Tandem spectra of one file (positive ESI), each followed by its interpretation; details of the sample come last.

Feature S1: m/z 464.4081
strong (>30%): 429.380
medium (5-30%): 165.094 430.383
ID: Ion formula C29H54NO3+; adduct and structure open. A better scan would help confirm this. Much of the strong signal is not assigned to this ion. RT = 16.5 min

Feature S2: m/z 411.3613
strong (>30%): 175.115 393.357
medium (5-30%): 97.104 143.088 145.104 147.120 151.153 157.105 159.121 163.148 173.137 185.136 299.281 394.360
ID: No confident match or formula. RT = 16.5 min

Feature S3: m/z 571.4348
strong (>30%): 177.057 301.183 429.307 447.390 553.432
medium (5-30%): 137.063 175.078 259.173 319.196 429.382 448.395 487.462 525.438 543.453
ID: Best ion formula, uncertain: C34H60NaO5+. This ion alone may not settle the call. Much of the strong signal is not assigned to this ion. RT = 16.5 min

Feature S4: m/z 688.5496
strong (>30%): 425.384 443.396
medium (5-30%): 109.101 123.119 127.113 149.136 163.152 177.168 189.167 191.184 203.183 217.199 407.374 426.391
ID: Best ion formula, uncertain: C42H74NO6+. Confidence 0.66. RT = 16.6 min.
Peak assignments: m/z 109.101 C8H13+ | m/z 127.113 C8H15O+ | m/z 426.391 C26H52NO3+

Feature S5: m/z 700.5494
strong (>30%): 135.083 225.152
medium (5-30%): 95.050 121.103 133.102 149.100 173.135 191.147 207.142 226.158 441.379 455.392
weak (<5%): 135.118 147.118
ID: Best ion formula, uncertain: C43H74NO6+. Confidence 0.64. RT = 16.6 min.
Peak assignments: m/z 95.050 C6H7O+ | m/z 455.392 C31H51O2+

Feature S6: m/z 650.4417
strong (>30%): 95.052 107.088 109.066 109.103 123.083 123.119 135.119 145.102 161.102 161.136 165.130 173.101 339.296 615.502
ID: Best ion formula, uncertain: C40H60NO6+. This ion alone may not settle the call. Much of the strong signal is not assigned to this ion. RT = 16.6 min

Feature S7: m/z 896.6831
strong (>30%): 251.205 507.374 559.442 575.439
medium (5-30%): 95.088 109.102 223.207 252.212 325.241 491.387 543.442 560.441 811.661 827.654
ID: Small ions: 109.102 C8H13+. RT = 16.6 min

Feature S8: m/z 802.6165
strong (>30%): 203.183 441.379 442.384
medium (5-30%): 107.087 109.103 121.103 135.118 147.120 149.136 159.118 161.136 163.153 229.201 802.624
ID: Best ion formula, uncertain: C48H84NO8+. RT = 16.7 min

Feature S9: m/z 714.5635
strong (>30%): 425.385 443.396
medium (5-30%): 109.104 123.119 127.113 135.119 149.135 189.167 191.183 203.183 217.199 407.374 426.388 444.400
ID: Ion formula C44H76NO6+; adduct and structure open. A better scan would help confirm this. Confidence 0.92. RT = 16.7 min.
Peak assignments: m/z 127.113 C8H15O+

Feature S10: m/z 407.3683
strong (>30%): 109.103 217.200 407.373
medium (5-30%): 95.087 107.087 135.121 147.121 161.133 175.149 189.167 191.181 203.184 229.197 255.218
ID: Small ions: 109.103 C8H13+, 107.087 C8H11+, 95.087 C7H11+. RT = 16.7 min

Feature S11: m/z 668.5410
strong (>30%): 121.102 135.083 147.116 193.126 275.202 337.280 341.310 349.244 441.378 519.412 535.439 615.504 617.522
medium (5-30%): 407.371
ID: Best ion formula, uncertain: C39H74NO7+. A better scan would help confirm this. Confidence 0.84. RT = 16.7 min.
Peak assignments: m/z 275.202 C18H27O2+ | m/z 535.439 C33H59O5+

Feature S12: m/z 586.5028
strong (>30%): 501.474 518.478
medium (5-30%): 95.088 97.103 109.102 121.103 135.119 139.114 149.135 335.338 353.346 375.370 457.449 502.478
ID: Small ions: 109.102 C8H13+. RT = 16.7 min

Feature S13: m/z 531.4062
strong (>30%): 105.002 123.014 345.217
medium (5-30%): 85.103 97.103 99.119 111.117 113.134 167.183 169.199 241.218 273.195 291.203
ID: Small ions: 113.134 C8H17+, 111.117 C8H15+, 97.103 C7H13+, 85.103 C6H13+. RT = 16.7 min

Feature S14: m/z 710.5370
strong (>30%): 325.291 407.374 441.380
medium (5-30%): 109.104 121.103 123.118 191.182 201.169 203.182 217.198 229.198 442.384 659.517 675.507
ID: Best ion formula, uncertain: C44H72NO6+. A better scan would help confirm this. RT = 16.8 min

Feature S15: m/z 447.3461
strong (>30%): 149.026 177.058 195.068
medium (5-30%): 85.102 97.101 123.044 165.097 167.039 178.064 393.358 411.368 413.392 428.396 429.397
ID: Ion formula C28H47O4+; adduct and structure open. A better scan would help confirm this. Much of the strong signal is not assigned to this ion. RT = 16.8 min

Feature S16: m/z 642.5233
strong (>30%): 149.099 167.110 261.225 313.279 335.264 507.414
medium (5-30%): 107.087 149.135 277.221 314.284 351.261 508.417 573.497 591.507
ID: Best ion formula, uncertain: C37H72NO7+. A better scan would help confirm this. Confidence 0.64. RT = 16.8 min

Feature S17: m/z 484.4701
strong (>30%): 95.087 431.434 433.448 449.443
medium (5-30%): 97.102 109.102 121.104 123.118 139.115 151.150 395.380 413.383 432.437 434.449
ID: Best ion formula, uncertain: C30H62NO3+. A better scan would help confirm this. RT = 16.8 min

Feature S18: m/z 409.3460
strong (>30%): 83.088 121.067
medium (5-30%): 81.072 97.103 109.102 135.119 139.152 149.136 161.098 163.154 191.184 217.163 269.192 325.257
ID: Small ions: 109.102 C8H13+, 97.103 C7H13+, 81.072 C6H9+. RT = 16.8 min

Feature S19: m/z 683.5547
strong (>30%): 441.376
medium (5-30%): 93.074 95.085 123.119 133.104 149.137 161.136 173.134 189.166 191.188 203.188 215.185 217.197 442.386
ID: Not annotated. RT = 16.8 min

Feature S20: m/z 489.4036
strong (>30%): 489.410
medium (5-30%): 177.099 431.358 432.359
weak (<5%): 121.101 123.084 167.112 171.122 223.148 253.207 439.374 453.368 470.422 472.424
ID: Unassigned. RT = 16.8 min

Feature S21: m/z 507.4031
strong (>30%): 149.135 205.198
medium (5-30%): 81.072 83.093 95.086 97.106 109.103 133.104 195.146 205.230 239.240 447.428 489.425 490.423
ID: Best ion formula, uncertain: C31H55O5+. A better scan would help confirm this. RT = 16.9 min

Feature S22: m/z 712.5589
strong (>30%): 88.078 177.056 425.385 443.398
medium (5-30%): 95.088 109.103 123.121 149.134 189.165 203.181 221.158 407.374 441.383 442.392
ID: Small ions: 109.103 C8H13+. RT = 16.9 min

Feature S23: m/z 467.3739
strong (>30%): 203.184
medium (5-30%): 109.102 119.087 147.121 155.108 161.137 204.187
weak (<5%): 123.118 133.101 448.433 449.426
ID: Small ions: 155.108 C9H15O2+, 109.102 C8H13+. RT = 16.9 min

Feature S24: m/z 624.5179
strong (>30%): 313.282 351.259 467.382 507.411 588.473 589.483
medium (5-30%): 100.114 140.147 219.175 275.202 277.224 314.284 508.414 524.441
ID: Best ion formula, uncertain: C37H68NO6+. What was isolated is the M+2 isotope of that ion. Confidence 0.55. RT = 16.9 min

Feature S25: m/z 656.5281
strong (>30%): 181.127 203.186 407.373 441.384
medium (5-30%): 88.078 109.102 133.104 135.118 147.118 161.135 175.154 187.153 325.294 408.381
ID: Small ions: 109.102 C8H13+. RT = 16.9 min

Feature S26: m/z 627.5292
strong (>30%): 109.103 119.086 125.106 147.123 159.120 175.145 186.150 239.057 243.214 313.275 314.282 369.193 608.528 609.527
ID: Small ions: 109.103 C8H13+. RT = 16.9 min

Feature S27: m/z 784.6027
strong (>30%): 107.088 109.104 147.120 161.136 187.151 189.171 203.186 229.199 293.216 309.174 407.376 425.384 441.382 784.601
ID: Best ion formula, uncertain: C48H82NO7+. Confidence 0.77. RT = 16.9 min

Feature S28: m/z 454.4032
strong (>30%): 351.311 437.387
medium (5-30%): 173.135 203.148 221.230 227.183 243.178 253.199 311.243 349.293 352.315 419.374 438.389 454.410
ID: Best ion formula, uncertain: C31H52NO+. A better scan would help confirm this. Much of the strong signal is not assigned to this ion. RT = 16.9 min

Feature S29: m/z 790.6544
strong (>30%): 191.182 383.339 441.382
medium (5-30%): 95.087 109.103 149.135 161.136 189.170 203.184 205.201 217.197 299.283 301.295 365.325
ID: Best ion formula, uncertain: C48H88NO7+. RT = 16.9 min

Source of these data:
Source given for the study: eudicotyledons
Instrument: Maxis II q-TOF
Preparation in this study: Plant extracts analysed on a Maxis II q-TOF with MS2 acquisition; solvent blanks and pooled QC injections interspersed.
Study: Various plant parts
Tags: Euphorbia, LC-MS
